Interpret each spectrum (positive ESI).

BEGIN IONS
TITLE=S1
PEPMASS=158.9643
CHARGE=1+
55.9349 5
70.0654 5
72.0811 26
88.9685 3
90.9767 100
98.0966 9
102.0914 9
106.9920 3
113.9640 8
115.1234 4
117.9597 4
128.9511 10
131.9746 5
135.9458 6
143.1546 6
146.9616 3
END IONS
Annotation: Not annotated. RT = 348 s

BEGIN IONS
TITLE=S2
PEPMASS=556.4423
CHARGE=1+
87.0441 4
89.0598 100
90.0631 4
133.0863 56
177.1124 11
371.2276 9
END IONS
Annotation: Likely Octaethylene glycol monododecyl ether, CCCCCCCCCCCCOCCOCCOCCOCCOCCOCCOCCOCCO or a close isomer (C28H58O9, [M+NH4]+). RT = 354 s.
Assigned peaks: m/z 87.0441 C4H7O2+; m/z 89.0598 C4H9O2+; m/z 133.0863 C6H13O3+; m/z 177.1124 C8H17O4+; m/z 371.2276 C16H35O9+ (C12H27N lost)
Candidates for C28H58O9 [M+NH4]+, with the chance of each: Octaethylene glycol monododecyl ether, CCCCCCCCCCCCOCCOCCOCCOCCOCCOCCOCCOCCO 73%; other 27%

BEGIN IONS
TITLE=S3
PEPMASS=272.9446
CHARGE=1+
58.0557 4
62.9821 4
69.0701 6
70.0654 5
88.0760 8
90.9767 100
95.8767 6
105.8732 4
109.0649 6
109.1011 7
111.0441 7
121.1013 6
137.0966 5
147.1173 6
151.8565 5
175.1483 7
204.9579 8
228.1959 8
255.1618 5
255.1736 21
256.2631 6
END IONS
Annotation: Reads as inorganic or metal-containing ion. RT = 344 s

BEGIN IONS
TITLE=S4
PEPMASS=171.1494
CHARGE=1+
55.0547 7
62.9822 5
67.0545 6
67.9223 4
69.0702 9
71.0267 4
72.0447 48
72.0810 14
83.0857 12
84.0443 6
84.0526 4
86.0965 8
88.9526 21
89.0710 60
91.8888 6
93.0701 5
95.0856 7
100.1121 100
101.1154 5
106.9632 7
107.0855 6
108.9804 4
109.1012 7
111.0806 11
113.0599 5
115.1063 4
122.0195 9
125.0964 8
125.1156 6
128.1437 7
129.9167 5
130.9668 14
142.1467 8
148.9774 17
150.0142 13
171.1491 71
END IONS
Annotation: Ion C9H19N2O+, likely [M+H]+ of C9H18N2O; structure open. RT = 344 s.
Assigned peaks: m/z 55.0547 C4H7+ (C5H12N2O lost); m/z 67.0545 C5H7+ (C4H12N2O lost); m/z 69.0702 C5H9+ (C4H10N2O lost); m/z 72.0447 C3H6NO+ (C6H13N lost); m/z 72.0810 C4H10N+ (C5H9NO lost); m/z 83.0857 C6H11+ (C3H8N2O lost); m/z 84.0443 C4H6NO+ (C5H13N lost); m/z 86.0965 C5H12N+ (C4H7NO lost); m/z 89.0710 C3H9N2O+ (C6H10 lost); m/z 93.0701 C7H9+ (C2H10N2O lost); m/z 95.0856 C7H11+ (C2H8N2O lost); m/z 100.1121 C6H14N+ (C3H5NO lost); m/z 107.0855 C8H11+ (CH8N2O lost); m/z 109.1012 C8H13+ (CH6N2O lost); m/z 111.0806 C7H11O+ (C2H8N2 lost); m/z 125.0964 C8H13O+ (CH6N2 lost); m/z 128.1437 C8H18N+ (HNCO lost); m/z 171.1491 precursor

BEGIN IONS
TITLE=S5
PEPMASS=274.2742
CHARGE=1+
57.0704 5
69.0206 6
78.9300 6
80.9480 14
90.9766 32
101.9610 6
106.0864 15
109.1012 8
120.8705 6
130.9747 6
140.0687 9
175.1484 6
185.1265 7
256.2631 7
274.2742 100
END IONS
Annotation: Composition C16H36NO2+; not identified further. RT = 342 s

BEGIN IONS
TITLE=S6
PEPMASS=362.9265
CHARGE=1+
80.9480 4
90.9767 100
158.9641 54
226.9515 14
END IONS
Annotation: Reads as inorganic or metal-containing ion. RT = 340 s

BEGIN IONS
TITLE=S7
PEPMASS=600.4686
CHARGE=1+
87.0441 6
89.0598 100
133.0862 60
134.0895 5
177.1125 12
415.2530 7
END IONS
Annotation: Likely Polidocanol, CCCCCCCCCCCCOCCOCCOCCOCCOCCOCCOCCOCCOCCO or a close isomer (C30H62O10, [M+NH4]+). Class: Organooxygen compounds. RT = 352 s.
Assigned peaks: m/z 87.0441 C4H7O2+; m/z 89.0598 C4H9O2+; m/z 133.0862 C6H13O3+; m/z 177.1125 C8H17O4+
Candidates for C30H62O10 [M+NH4]+, with the chance of each: Polidocanol, CCCCCCCCCCCCOCCOCCOCCOCCOCCOCCOCCOCCOCCO 85%; other 15%

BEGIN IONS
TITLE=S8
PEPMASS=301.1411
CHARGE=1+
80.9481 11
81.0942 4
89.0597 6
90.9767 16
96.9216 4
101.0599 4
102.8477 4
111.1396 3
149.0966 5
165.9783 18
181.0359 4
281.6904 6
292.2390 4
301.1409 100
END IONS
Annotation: Tentative composition C16H22NaO4+. This scan alone may not settle the call. RT = 347 s

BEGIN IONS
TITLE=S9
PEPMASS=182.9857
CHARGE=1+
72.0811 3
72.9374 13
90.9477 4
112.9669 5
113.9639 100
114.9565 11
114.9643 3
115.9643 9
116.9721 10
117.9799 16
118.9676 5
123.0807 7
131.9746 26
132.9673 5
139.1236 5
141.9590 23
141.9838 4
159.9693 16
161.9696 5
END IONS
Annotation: Reads as inorganic or metal-containing ion. RT = 352 s

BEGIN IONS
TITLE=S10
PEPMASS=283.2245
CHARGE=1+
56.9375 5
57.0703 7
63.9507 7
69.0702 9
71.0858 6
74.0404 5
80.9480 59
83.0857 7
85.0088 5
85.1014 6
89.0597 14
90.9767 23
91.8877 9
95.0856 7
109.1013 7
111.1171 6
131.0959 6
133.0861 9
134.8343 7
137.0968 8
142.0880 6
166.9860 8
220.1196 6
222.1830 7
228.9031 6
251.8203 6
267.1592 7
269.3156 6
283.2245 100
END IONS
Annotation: Reads as inorganic or metal-containing ion. This scan alone may not settle the call. RT = 346 s

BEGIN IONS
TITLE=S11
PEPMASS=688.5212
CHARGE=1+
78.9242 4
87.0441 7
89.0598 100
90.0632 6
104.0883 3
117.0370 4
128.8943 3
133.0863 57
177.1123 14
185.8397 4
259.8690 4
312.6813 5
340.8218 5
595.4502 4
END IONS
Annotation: Ion C34H74NO12+, likely [M+NH4]+ of C34H70O12; structure open. Class: Organooxygen compounds. RT = 351 s.
Assigned peaks: m/z 87.0441 C4H7O2+; m/z 89.0598 C4H9O2+; m/z 133.0863 C6H13O3+; m/z 177.1123 C8H17O4+
Candidates for C34H70O12 [M+NH4]+, with the chance of each: CCCCCCCCCCCCOCCOCCOCCOCCOCCOCCOCCOCCOCCOCCOCCO 36%; CCCCCCCCCCC(C)OCCOCCOCCOCCOCCOCCOCCOCCOCCOCCOCCO (in silico) 4%; other 60%

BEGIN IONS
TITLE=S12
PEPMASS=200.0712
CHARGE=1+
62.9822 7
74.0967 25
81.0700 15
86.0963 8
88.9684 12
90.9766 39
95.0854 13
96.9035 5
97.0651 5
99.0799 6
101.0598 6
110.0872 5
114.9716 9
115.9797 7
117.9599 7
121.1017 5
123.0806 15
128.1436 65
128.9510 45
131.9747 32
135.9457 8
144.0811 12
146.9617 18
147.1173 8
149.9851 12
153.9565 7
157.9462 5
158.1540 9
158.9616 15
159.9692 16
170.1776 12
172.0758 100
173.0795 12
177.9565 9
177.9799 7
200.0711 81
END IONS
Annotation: Tentative composition C12H10NO2+. This spectrum alone may not be enough to confirm it. Much of the strong signal is not assigned to this ion. RT = 342 s

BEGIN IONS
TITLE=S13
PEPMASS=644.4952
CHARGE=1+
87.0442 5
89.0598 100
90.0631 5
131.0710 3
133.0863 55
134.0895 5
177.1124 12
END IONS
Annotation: Ion C32H70NO11+, likely [M+NH4]+ of C32H66O11; structure open. Class: Organooxygen compounds. RT = 351 s.
Assigned peaks: m/z 87.0442 C4H7O2+; m/z 89.0598 C4H9O2+; m/z 133.0863 C6H13O3+; m/z 177.1124 C8H17O4+
Candidates for C32H66O11 [M+NH4]+, with the chance of each: CCCCCCCCCCCCOCCOCCOCCOCCOCCOCCOCCOCCOCCOCCO 37%; CC(C)CC(C)CC(CC(C)C)OCCOCCOCCOCCOCCOCCOCCOCCOCCOCCO 6%; CCCCCCCCCCC(C)OCCOCCOCCOCCOCCOCCOCCOCCOCCOCCO (in silico) 4%; other 53%

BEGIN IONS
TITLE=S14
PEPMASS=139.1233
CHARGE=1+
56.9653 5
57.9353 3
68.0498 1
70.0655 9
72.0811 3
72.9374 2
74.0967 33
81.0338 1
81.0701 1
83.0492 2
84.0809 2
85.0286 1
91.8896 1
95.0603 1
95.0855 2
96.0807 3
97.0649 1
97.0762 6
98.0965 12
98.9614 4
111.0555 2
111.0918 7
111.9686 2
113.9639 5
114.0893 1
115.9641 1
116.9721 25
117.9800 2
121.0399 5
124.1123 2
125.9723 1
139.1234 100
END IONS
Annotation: Tentative composition C8H15N2+. This scan alone may not settle the call. RT = 344 s.
Assigned peaks: m/z 70.0655 C4H8N+ (C4H7N lost); m/z 72.0811 C4H10N+ (C4H5N lost); m/z 74.0967 C4H12N+ (C4H3N lost); m/z 84.0809 C5H10N+ (C3H5N lost); m/z 95.0855 C7H11+ (CH4N2 lost); m/z 96.0807 C6H10N+ (C2H5N lost); m/z 97.0762 C5H9N2+ (C3H6 lost); m/z 98.0965 C6H12N+ (C2H3N lost); m/z 111.0918 C6H11N2+ (C2H4 lost); m/z 139.1234 precursor

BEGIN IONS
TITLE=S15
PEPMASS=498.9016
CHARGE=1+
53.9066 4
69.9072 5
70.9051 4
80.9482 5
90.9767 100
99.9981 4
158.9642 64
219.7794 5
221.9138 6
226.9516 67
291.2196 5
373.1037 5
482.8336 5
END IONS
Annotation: Likely salt cluster ion: C7H3O10F6Na6+. RT = 349 s

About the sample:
Run details: blank injection
MassIVE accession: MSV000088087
